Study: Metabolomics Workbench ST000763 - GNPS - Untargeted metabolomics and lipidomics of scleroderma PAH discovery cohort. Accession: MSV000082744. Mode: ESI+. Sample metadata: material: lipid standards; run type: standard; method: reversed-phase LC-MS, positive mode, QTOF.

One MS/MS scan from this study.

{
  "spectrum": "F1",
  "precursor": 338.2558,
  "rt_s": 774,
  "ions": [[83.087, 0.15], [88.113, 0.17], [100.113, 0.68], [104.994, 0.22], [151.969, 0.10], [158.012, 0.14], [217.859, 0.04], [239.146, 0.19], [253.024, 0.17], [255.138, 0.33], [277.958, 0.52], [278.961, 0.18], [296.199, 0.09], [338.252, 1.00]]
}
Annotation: Fragments with one fitting formula: 100.113 C6H14N+, 88.113 C5H14N+. No formula scored well. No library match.
